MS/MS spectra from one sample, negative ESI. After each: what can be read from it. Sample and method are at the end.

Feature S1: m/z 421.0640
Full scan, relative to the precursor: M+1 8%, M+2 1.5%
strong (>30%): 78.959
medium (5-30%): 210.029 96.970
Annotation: Likely inorganic or metal-containing ion. Confidence 0.80. Observed at 7.8 min. Energy setting: 77.

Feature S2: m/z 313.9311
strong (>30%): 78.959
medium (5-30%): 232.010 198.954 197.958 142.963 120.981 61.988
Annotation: Likely inorganic or metal-containing ion. Confidence 0.80. Observed at 7.8 min. Energy setting: 77.

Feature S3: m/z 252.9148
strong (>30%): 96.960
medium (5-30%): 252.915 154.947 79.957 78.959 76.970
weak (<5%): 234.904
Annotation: Likely inorganic or metal-containing ion. Confidence 0.80. Observed at 7.7 min. Energy setting: 77.

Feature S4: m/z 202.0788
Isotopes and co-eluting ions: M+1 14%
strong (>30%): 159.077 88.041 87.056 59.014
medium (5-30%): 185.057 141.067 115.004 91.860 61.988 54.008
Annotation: Fragments with one fitting formula: 141.067 C6H9N2O2-. Observed at 7.6 min. Energy setting: 77.

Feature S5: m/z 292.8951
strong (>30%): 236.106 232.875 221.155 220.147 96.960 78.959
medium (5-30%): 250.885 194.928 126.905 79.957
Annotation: Likely inorganic or metal-containing ion. Confidence 0.80. Observed at 7.7 min. Energy setting: 77.

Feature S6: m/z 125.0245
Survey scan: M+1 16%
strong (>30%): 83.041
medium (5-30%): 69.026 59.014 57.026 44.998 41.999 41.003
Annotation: C6H5O3-; most likely C6H6O3 as [M-H]-. No structure assigned. Some main peaks are unassigned, so the spectrum may be mixed. Observed at 7.7 min. Energy setting: 77.

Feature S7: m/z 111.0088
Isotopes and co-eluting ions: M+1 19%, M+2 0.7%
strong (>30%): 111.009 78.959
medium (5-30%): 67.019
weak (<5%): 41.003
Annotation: Losses from the precursor: CO2 to 67.019. Fragments with one fitting formula: 67.019 C4H3O-. Observed at 7.6 min. Energy setting: 77.

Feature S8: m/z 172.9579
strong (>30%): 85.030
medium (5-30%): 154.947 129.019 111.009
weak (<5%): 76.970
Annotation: No annotation. The spectrum may be mixed. Observed at 7.6 min. Energy setting: 77.

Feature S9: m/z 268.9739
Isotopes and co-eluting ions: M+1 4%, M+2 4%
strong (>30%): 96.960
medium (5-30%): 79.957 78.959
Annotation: Likely inorganic or metal-containing ion. Confidence 0.80. Observed at 7.7 min. Energy setting: 77.

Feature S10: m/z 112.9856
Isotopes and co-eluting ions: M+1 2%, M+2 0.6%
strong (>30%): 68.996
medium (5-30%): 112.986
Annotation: [M-H]- of C2HF3O2, probably Trifluoroacetic acid, O=C(O)C(F)(F)F. Class: Carboxylic acids and derivatives. Confidence 0.82. Observed at 7.5 min. Energy setting: 77.
Assigned peaks: 68.996 CF3- | 112.986 C2F3O2- precursor
Possible structures for C2HF3O2 [M-H]- (probability): Trifluoroacetic acid, O=C(O)C(F)(F)F: 82% | not listed: 18%

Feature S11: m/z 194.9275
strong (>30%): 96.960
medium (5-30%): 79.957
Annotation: Likely inorganic or metal-containing ion. This scan alone may not settle the call. Confidence 0.78. Observed at 7.6 min. Energy setting: 77.

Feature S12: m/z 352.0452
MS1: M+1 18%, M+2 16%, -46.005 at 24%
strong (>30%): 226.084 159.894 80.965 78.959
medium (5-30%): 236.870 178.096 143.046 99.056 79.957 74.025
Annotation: Fragments with one fitting formula: 143.046 C5H7N2O3-, 99.056 C4H7N2O-, 74.025 C2H4NO2-. Often a marker: 74.025 (glycinate); isomers are possible. Observed at 7.7 min. Energy setting: 77.

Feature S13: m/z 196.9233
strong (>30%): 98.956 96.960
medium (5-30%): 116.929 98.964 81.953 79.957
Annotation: Likely inorganic or metal-containing ion. Confidence 0.80. Observed at 7.6 min. Energy setting: 77.

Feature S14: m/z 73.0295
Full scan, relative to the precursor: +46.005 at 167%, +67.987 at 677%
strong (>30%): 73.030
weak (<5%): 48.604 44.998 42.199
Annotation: Composition C3H5O2-; not identified further. This scan alone may not settle the call. Confidence 0.98. Observed at 7.6 min. Energy setting: 77.
Assigned peaks: 44.998 CHO2- | 73.030 C3H5O2- precursor
Possible structures for C3H6O2 [M-H]- (probability): propionate, CCC(=O)O: 9% | Hydroxyacetone, CC(=O)CO: 5% | Methyl acetate, COC(C)=O: 3% | not listed: 83%

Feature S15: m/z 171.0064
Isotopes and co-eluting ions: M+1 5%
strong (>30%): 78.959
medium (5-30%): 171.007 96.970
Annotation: [M-H]- of C3H9O6P; best candidate, uncertain: Glycerol 3-phosphate, O=P(O)(O)OCC(O)CO. Confidence 0.53. Observed at 7.7 min. Energy setting: 77.
Assigned peaks: 78.959 O3P- | 96.970 H2O4P- | 171.007 C3H8O6P- precursor
Possible structures for C3H9O6P [M-H]- (probability): Glycerol 3-phosphate, O=P(O)(O)OCC(O)CO: 53% | Glycerol 2-phosphate, O=P(O)(O)OC(CO)CO: 23% | not listed: 24%

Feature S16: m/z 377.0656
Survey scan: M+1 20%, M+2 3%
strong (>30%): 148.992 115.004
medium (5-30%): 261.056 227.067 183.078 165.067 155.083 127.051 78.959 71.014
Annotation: Tentative composition C13H17N2O9S-. Confidence 0.51. Observed at 7.7 min. Energy setting: 77.
Assigned peaks: 71.014 C3H3O2- | 115.004 C4H3O4- | 127.051 C5H7N2O2- | 148.992 C4H5O4S- | 155.083 C7H11N2O2- | 165.067 C8H9N2O2- | 183.078 C8H11N2O3- | 227.067 C9H11N2O5- | 261.056 C9H13N2O5S-

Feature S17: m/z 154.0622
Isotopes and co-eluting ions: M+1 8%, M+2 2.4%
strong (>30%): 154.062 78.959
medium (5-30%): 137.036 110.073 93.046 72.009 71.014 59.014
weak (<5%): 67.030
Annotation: Composition C6H8N3O2-; not identified further. Observed at 7.6 min. Energy setting: 77.

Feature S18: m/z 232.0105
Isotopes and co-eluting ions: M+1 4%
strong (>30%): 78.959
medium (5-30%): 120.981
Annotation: [M+Na-2H]- of C4H10N3O5P, probably Phosphocreatine, CN(CC(=O)O)C(=N)NP(=O)(O)O. Class: Carboxylic acids and derivatives. Another ion of the same compound would help confirm this. Confidence 0.80. Observed at 7.8 min. Energy setting: 77.
Assigned peaks: 78.959 O3P- metaphosphate

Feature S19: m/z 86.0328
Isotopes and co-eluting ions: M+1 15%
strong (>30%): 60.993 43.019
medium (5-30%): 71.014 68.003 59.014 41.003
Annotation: C4H5O2-; most likely C4H6O2 as [M-H]-. No structure assigned. The selected precursor is its M+1 isotope peak. Confidence 0.78. Observed at 7.6 min. Energy setting: 77.

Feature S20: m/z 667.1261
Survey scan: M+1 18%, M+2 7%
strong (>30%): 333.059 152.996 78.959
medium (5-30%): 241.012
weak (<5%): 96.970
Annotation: Tentative composition C18H37O22P2-. Confidence 0.52. Observed at 7.8 min. Energy setting: 77.
Assigned peaks: 78.959 O3P- | 96.970 H2O4P- | 152.996 C3H6O5P- | 241.012 C6H10O8P- | 333.059 C9H18O11P-

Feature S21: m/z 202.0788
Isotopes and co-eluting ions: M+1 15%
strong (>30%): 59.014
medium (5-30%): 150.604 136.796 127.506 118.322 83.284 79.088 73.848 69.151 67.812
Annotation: Composition C12H13NP-; not identified further. May be an in-source fragment. Some main peaks are unassigned, so the spectrum may be mixed. Observed at 7.8 min. Energy setting: 77.

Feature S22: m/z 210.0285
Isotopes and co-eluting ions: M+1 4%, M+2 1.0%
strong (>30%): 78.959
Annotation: [M-H]- of C4H10N3O5P, probably Phosphocreatine, CN(CC(=O)O)C(=N)NP(=O)(O)O. Class: Carboxylic acids and derivatives. Confidence 0.79. Observed at 7.8 min. Energy setting: 77.
Assigned peaks: 78.959 O3P- metaphosphate
Possible structures for C4H10N3O5P [M-H]- (probability): Phosphocreatine, CN(CC(=O)O)C(=N)NP(=O)(O)O: 79% | CC(NC(=N)NP(=O)(O)O)C(=O)O (in silico): 3% | not listed: 18%

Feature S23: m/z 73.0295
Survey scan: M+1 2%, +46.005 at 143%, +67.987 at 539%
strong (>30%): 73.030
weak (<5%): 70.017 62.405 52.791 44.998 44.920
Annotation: Composition C3H5O2-; not identified further. Observed at 7.8 min. Energy setting: 77.

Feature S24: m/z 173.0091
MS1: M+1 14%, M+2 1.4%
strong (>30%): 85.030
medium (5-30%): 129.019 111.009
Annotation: [M-H]- of C6H6O6, probably Aconitic acid, O=C(O)C=C(CC(=O)O)C(=O)O. Class: Carboxylic acids and derivatives. Confidence 0.88. Observed at 7.6 min. Energy setting: 77.
Assigned peaks: 85.030 C4H5O2- | 111.009 C5H3O3- | 129.019 C5H5O4-
Possible structures for C6H6O6 [M-H]- (probability): Aconitic acid, O=C(O)C=C(CC(=O)O)C(=O)O: 88% | not listed: 12%

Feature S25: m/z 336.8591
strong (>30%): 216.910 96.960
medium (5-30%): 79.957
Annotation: Likely inorganic or metal-containing ion. Confidence 0.80. Observed at 7.6 min. Energy setting: 77.

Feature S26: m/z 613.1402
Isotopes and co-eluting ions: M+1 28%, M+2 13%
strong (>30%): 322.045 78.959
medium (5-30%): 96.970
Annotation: [M-H]- of C20H31N4O16P, probably CMP-N-acetyl-beta-neuraminate, CC(=O)NC1C(O)CC(OP(=O)(O)OCC2OC(n3ccc(N)nc3=O)C(O)C2O)(C(=O)O)OC1C(O)C(O)CO. Class: Pyrimidine nucleotides. Confidence 0.76. Observed at 7.8 min. Energy setting: 77.
Assigned peaks: 78.959 O3P- metaphosphate | 96.970 H2O4P- dihydrogen phosphate | 322.045 C9H13N3O8P- from *OP(=O)(O)OCC1OC(n2ccc(N)nc2=O)C(O)C1O
Possible structures for C20H31N4O16P [M-H]- (probability): CMP-N-acetyl-beta-neuraminate, CC(=O)NC1C(O)CC(OP(=O)(O)OCC2OC(n3ccc(N)nc3=O)C(O)C2O)(C(=O)O)OC1C(O)C(O)CO: 76% | not listed: 24%

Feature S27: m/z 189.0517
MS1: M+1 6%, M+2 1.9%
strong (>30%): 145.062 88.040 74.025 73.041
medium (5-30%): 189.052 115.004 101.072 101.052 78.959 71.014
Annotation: [M-H]- of C6H10N2O5; probably Glycyl-dl-aspartic acid, NCC(=O)NC(CC(=O)O)C(=O)O or a near isomer. Class: Carboxylic acids and derivatives. Confidence 0.74. Observed at 7.7 min. Energy setting: 77.
Assigned peaks: 71.014 C3H3O2- | 73.041 C2H5N2O- | 74.025 C2H4NO2- | 88.040 C3H6NO2- | 101.072 C4H9N2O- | 115.004 C4H3O4- | 145.062 C5H9N2O3- | 189.052 C6H9N2O5- precursor
Possible structures for C6H10N2O5 [M-H]- (probability): Glycyl-dl-aspartic acid, NCC(=O)NC(CC(=O)O)C(=O)O: 74% | not listed: 26%

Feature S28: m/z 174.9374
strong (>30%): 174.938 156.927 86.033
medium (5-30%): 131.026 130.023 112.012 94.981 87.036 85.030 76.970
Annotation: Likely inorganic or metal-containing ion. This scan alone may not settle the call. Confidence 0.77. The spectrum may be mixed. Observed at 7.6 min. Energy setting: 77.

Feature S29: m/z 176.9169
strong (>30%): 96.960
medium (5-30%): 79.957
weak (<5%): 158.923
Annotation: Likely inorganic or metal-containing ion. Confidence 0.80. Observed at 7.6 min. Energy setting: 77.

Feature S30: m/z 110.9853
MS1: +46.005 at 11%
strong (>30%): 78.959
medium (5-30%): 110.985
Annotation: [M-H]- of CH5O4P, probably Methyl dihydrogen phosphate, COP(=O)(O)O. Class: Organic phosphoric acids and derivatives. Confidence 0.80. Observed at 7.6 min. Energy setting: 77.
Assigned peaks: 78.959 O3P- metaphosphate | 110.985 CH4O4P- precursor
Possible structures for CH5O4P [M-H]- (probability): Methyl dihydrogen phosphate, COP(=O)(O)O: 80% | not listed: 20%

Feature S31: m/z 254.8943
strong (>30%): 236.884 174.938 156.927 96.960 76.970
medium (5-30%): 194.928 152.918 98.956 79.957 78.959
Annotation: Likely inorganic or metal-containing ion. Confidence 0.80. Observed at 7.7 min. Energy setting: 77.

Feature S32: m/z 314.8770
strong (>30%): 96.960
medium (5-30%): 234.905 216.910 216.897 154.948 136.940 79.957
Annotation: Likely inorganic or metal-containing ion. Confidence 0.80. Observed at 7.6 min. Energy setting: 77.

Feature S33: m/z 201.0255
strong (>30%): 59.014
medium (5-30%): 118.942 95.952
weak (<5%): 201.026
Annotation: Formula candidates: C5H13O4S2- (59% of fragment height). The spectrum may be mixed. Observed at 7.6 min. Energy setting: 77.

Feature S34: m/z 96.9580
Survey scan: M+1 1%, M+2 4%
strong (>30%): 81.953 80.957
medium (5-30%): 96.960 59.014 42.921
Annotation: Likely inorganic or metal-containing ion. Confidence 0.65. Observed at 7.7 min. Energy setting: 77.

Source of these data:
Organism or sample type: Mus musculus
Instrument: Thermo orbitrap exploris 240
Sample: genotype: control (empty vector); treatment: 13C-labelled BCAA (Leu, Ile, Val) tracer; time: 24 h; material: differentiated brown adipocytes; chromatography: HILIC; ACQUITY UPLC BEH Amide (100 × 2.1mm, 1.7um); Cell
Data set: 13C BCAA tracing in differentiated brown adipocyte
